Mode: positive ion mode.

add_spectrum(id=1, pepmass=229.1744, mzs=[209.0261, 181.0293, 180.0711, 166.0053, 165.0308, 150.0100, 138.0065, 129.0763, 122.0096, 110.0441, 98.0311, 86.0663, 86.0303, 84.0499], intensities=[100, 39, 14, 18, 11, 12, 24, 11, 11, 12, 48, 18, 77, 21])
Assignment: Not annotated. RT 2.5 min.

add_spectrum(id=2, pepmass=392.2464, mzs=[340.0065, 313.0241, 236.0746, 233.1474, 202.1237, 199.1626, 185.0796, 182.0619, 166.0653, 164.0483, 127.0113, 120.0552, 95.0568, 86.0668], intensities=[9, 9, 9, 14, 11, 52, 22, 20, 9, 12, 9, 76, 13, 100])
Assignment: By mass alone: 120.0552 C6H6N3+. RT 3.2 min.

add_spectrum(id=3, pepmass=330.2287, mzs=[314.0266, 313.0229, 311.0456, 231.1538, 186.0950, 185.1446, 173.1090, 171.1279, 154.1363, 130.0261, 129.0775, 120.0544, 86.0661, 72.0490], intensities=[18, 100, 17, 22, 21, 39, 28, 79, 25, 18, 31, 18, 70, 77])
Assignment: Tentative composition C17H32NO5+. Some main peaks are unassigned, so the spectrum may be mixed. RT 2.6 min.

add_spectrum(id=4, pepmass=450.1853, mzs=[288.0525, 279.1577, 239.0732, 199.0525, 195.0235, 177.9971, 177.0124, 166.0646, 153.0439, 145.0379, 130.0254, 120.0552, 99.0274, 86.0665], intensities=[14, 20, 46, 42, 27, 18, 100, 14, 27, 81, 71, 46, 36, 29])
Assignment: By mass alone: 120.0552 C6H6N3+. RT 2.8 min.

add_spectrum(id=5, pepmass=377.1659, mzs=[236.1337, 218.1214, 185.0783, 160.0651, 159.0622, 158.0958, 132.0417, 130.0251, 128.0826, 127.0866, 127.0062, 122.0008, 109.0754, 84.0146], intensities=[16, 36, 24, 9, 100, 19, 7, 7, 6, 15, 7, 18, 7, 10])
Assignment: By mass alone: 158.0958 C11H12N+, 127.0866 C6H11N2O+, 109.0754 C6H9N2+. RT 3.2 min.

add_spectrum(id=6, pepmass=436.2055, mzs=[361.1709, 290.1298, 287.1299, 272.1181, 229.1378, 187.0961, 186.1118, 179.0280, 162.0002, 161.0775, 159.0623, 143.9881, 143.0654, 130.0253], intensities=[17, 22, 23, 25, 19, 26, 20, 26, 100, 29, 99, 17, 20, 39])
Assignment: Losses from the precursor: C2H5NO2 to 361.1709. RT 3.1 min.

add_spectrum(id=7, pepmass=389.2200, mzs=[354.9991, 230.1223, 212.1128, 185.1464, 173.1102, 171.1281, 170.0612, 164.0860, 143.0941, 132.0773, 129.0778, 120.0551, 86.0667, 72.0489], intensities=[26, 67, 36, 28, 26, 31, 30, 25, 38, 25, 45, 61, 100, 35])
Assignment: By mass alone: 120.0551 C6H6N3+. RT 2.4 min.

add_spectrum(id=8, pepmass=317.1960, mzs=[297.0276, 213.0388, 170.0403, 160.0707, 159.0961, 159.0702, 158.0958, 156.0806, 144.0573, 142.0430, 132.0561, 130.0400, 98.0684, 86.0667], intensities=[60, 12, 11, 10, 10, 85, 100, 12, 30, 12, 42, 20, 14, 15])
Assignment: By mass alone: 158.0958 C11H12N+, 156.0806 C11H10N+. RT 2.9 min.

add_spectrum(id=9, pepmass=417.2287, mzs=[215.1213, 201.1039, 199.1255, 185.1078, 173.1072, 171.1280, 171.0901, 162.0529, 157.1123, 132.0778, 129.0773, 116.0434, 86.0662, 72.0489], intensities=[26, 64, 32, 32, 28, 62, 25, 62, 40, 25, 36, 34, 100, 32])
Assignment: By mass alone: 173.1072 C11H13N2+. RT 2.2 min.

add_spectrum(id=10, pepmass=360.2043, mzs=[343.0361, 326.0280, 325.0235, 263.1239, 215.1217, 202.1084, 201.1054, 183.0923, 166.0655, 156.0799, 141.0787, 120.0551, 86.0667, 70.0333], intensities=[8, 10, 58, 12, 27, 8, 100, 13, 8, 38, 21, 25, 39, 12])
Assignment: By mass alone: 156.0799 C11H10N+, 120.0551 C6H6N3+. RT 2.8 min.

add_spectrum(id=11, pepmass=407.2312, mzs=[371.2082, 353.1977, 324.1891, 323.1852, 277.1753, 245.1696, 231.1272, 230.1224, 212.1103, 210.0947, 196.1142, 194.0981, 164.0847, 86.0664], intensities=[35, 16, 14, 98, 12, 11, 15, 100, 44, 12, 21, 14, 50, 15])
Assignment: Losses from the precursor: 2 H2O to 371.2082, 3 H2O to 353.1977. RT 2.1 min.

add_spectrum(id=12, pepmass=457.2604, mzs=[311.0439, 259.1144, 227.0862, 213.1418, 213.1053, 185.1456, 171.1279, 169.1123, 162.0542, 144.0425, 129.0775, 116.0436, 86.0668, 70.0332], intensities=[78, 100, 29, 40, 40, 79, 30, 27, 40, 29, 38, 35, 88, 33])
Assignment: No confident match or formula. RT 2.5 min.

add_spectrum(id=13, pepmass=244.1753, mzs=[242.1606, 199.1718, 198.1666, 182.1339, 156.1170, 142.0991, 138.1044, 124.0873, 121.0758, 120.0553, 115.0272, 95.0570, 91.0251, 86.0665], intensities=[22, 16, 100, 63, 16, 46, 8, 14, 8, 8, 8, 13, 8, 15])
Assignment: No annotation. RT 3.2 min.

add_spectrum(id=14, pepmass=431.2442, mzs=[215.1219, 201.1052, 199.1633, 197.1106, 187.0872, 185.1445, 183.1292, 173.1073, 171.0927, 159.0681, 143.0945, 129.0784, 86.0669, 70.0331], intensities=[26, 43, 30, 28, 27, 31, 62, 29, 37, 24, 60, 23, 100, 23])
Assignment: By mass alone: 173.1073 C11H13N2+. RT 2.6 min.

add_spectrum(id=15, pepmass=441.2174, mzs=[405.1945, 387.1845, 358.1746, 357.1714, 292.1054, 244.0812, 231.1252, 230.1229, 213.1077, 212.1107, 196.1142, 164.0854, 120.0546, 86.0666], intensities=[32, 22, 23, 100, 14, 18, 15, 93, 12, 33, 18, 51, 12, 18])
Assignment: Losses from the precursor: 2 H2O to 405.1945, 3 H2O to 387.1845. RT 2.6 min.

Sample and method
Source: Cortinarius cinnamomeus
Acquired on: impact HD
Study design: Wild mushroom fruiting bodies collected at a regional mushroom festival were profiled by untargeted LC-MS/MS to catalogue their metabolites. Samples are many different species with no treatment groups; blanks and QC runs are included.
This injection: extract: methanol; material: mushroom fruiting body tissue; setting: wild collected, mushroom festival, rural
Project: Mount Pisgah Mushrooms 2019 Samples
